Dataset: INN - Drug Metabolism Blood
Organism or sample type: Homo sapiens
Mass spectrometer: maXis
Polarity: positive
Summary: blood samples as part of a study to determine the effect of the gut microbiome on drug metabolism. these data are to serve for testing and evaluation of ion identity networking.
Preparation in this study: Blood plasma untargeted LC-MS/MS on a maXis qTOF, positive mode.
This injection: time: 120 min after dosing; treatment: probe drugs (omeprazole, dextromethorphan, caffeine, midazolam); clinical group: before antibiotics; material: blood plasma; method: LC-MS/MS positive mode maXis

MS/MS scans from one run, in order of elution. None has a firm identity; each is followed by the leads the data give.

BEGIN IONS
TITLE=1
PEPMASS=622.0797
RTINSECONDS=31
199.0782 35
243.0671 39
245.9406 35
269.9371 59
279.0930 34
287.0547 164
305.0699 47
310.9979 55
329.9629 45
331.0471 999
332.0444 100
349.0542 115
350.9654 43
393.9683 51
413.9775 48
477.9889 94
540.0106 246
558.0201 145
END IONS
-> Unknown.

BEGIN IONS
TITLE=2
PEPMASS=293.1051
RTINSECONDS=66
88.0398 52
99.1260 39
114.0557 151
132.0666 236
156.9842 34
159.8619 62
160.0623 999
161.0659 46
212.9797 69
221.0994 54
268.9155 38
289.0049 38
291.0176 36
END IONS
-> Small ions: 114.0557 C5H8NO2+, 88.0398 C3H6NO2+.

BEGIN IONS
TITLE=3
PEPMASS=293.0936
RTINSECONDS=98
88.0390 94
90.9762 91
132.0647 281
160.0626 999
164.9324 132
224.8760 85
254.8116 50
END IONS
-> Candidate ion formulas, none certain: C17H13N2O3+ (score 0.12, explains 61%). Small ions: 132.0647 C5H10NO3+, 88.0390 C3H6NO2+.

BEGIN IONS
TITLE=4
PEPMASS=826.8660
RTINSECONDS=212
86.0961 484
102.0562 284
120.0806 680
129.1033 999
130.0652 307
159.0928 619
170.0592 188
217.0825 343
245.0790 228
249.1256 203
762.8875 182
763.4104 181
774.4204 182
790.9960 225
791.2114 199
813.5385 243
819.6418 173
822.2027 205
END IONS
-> Small ions: 102.0562 C4H8NO2+, 86.0961 C5H12N+. Possible markers: 86.0961 (leucine or isoleucine immonium).

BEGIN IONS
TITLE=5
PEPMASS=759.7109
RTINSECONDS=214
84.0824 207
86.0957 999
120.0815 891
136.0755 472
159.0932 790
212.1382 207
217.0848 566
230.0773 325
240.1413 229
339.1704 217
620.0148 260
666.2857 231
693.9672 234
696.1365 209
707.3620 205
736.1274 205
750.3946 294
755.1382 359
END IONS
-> Small ions: 86.0957 C5H12N+, 84.0824 C5H10N+. Possible markers: 86.0957 (leucine or isoleucine immonium), 84.0824 (lysine or pipecolate immonium).

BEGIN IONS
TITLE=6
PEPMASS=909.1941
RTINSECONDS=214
86.0968 595 C5H12N+
120.0807 999 C8H10N+
129.1042 911
136.0735 370
138.0553 720 C7H8NO2+
168.0691 615 C5H14NO3S+
170.0591 364 C11H8NO+
186.0763 377 C8H12NO4+
204.0889 965
217.0822 523
231.1102 336
274.0982 330
900.6111 442
906.6019 683
906.6633 683
906.7644 380
906.8543 503
907.0142 384
END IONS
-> Tentative composition C28H49N2O27S2+. (p = 0.58).
Possible structures for C28H48N2O27S2 [M+H]+ (probability): CC(=O)NC1C(OCC2OC(O)C(NC(C)=O)C(OC3OC(CO)C(O)C(O)C3O)C2O)OC(COS(=O)(=O)O)C(OC2OC(COS(=O)(=O)O)C(O)C(O)C2O)C1O 15%; CC(=O)NC1C(O)OC(COC2OC(CO)C(O)C(OC3OC(COS(=O)(=O)O)C(O)C(O)C3O)C2NC(C)=O)C(O)C1OC1OC(COS(=O)(=O)O)C(O)C(O)C1O 12%; GlcNAc(S)-Gal-GlcNAc(S)-Gal, CC(=O)NC1C(OC2C(O)C(CO)OC(OC3C(COS(=O)(=O)O)OC(OC4C(O)C(O)OC(CO)C4O)C(NC(C)=O)C3O)C2O)OC(COS(=O)(=O)O)C(O)C1O 6%; none of these 67%

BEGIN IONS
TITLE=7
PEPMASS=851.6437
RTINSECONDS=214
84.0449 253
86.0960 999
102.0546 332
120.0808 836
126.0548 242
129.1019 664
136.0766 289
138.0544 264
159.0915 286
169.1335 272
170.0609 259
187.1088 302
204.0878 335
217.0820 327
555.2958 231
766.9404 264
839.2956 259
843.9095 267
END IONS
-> Small ions: 102.0546 C4H8NO2+, 86.0960 C5H12N+, 84.0449 C4H6NO+. Possible markers: 86.0960 (leucine or isoleucine immonium), 84.0449 (glutamate or glutamine fragment).

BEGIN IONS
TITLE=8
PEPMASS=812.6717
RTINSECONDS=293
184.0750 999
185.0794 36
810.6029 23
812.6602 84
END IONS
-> Tentatively the lipid SM 42:3;O2 (C47H91N2O6P, [M+H]+). The selected precursor is its M+1 isotope peak. (p = 0.69)

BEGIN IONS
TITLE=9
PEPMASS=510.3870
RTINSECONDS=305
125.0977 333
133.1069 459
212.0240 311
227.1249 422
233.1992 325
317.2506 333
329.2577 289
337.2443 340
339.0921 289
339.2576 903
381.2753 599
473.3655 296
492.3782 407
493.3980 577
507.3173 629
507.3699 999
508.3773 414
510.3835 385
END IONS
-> Losses from the precursor: H2O to 492.3782. Small ions: 125.0977 C8H13O+.
